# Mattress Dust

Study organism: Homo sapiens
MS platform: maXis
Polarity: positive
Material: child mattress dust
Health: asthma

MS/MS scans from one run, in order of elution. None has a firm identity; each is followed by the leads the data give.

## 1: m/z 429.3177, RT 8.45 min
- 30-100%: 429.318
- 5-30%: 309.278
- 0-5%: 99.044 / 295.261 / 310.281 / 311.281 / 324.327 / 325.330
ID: Likely Laureth-5, CCCCCCCCCCCCOCCOCCOCCOCCOCCO or a close isomer (C22H46O6, [M+Na]+). Another ion of the same compound would help confirm this.
Assigned peaks: m/z 429.318 precursor | m/z 99.044 C5H7O2+

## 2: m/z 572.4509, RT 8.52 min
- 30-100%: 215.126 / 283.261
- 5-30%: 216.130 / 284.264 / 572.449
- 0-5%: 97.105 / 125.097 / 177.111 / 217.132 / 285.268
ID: Ion formula probably C32H62NO7+.
Assigned peaks: m/z 572.449 precursor | m/z 283.261 C18H35O2+ | m/z 215.126 C11H19O4+
Candidates for C32H62NO7 [M]+, with the chance of each: 0.14 CCCCCCCCCCCCCCCC(=O)OCC[N+](C)(CCO)CCOC(=O)CCCCCCCC(=O)O (in silico) | 0.86 none of these

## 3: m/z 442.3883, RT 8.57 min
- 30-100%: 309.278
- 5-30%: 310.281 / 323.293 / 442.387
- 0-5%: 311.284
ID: Formula candidates: C26H52NO4+, score 0.52. Assuming C26H52NO4+: fragments: 323.293 C21H39O2+, 309.278 C20H37O2+.

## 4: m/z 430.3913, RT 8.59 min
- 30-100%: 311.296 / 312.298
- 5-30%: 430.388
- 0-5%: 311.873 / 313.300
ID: [M]+ of C25H52NO4; a weak lead is bis(2-hydroxyethyl)-methyl-(2-octadecanoyloxyethyl)azanium, CCCCCCCCCCCCCCCCCC(=O)OCC[N+](C)(CCO)CCO or something close to it.
Assigned peaks: m/z 430.388 precursor | m/z 311.296 C20H39O2+ (C5H13NO2 lost)
Candidates, with the chance of each: 0.62 bis(2-hydroxyethyl)-methyl-(2-octadecanoyloxyethyl)azanium, CCCCCCCCCCCCCCCCCC(=O)OCC[N+](C)(CCO)CCO as [M]+ | 0.04 2-(2-prop-2-enoxyethoxy)ethyl octadecanoate, C=CCOCCOCCOC(=O)CCCCCCCCCCCCCCCCC as [M+NH4]+ | 0.03 2-[2-[2-(methylamino)ethoxy]ethoxy]ethyl octadecanoate, CCCCCCCCCCCCCCCCCC(=O)OCCOCCOCCNC as [M+H]+ | 0.31 none of these

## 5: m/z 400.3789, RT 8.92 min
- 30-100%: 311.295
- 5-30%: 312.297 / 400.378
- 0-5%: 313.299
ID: [M]+ of C24H50NO3; a weak lead is 2-hydroxyethyl-dimethyl-(2-octadecanoyloxyethyl)azanium, CCCCCCCCCCCCCCCCCC(=O)OCC[N+](C)(C)CCO or something close to it.
Assigned peaks: m/z 400.378 precursor | m/z 311.295 C20H39O2+ (C4H11NO lost)
Candidates for C24H50NO3 [M]+, with the chance of each: 0.59 2-hydroxyethyl-dimethyl-(2-octadecanoyloxyethyl)azanium, CCCCCCCCCCCCCCCCCC(=O)OCC[N+](C)(C)CCO | 0.41 none of these

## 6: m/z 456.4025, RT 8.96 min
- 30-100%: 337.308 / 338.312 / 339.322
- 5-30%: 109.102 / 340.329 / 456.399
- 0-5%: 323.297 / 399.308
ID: Ion formula probably C27H54NO4+.
Assigned peaks: m/z 456.399 precursor | m/z 339.322 C22H43O2+ (C5H11NO2 lost) | m/z 337.308 C22H41O2+ (C5H13NO2 lost) | m/z 323.297 C21H39O2+ (C6H15NO2 lost) | m/z 109.102 C8H13+
Candidates for C27H54NO4 [M]+, with the chance of each: 0.14 CCCCCCCCCCCCCCCCCC(CC(=O)OCC[N+](C)(C)C)OC(C)=O (in silico) | 0.86 none of these

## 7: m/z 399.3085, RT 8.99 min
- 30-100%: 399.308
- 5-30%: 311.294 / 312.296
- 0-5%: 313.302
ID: [M+Na]+ of C21H44O5; a weak lead is 2-[2-[2-(2-tridecan-7-yloxyethoxy)ethoxy]ethoxy]ethanol, CCCCCCC(CCCCCC)OCCOCCOCCOCCO or something close to it. Another ion of the same compound would help confirm this.
Assigned peaks: m/z 399.308 precursor | m/z 311.294 C20H39O2+ (CH5NaO3 lost)

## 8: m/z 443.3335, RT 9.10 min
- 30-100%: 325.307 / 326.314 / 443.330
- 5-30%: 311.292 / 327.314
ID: Ion C23H48NaO6+, likely [M+Na]+ of C23H48O6; structure open. Class: Organooxygen compounds. Another ion of the same compound would help confirm this.
Assigned peaks: m/z 443.330 precursor | m/z 325.307 C21H41O2+ (C2H7NaO4 lost) | m/z 311.292 C20H39O2+ (C3H9NaO4 lost)

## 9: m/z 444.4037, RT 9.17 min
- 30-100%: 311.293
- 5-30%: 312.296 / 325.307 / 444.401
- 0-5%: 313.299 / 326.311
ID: Ion formula probably C26H54NO4+.
Assigned peaks: m/z 444.401 precursor | m/z 325.307 C21H41O2+ (C5H13NO2 lost) | m/z 311.293 C20H39O2+ (C6H15NO2 lost)
Candidates for C26H54NO4 [M]+, with the chance of each: 0.11 CCCCCCCCCCCCCCCCCC(=O)OCC[N+](C)(C)CCOCCO (in silico) | 0.89 none of these

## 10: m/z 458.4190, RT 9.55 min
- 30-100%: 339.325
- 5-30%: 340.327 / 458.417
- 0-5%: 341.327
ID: Formula candidates: C27H56NO4+, score 0.48.

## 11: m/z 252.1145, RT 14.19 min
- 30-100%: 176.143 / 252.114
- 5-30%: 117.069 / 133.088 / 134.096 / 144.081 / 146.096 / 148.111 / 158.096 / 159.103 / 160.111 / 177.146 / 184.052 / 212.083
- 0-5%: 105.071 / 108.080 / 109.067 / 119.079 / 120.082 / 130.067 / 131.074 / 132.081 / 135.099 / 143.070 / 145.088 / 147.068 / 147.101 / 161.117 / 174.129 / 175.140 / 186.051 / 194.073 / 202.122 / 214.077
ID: Formula candidates: C14H19ClNO+, score 0.35.

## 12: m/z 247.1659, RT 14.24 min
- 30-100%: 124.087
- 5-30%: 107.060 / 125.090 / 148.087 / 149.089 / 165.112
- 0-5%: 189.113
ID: Ion formula probably C12H19N6+.
Assigned peaks: m/z 189.113 C10H13N4+ (C2H6N2 lost) | m/z 165.112 C8H13N4+ (C4H6N2 lost) | m/z 148.087 C8H10N3+ (C4H9N3 lost) | m/z 124.087 C6H10N3+ (C6H9N3 lost) | m/z 107.060 C6H7N2+ (C6H12N4 lost)
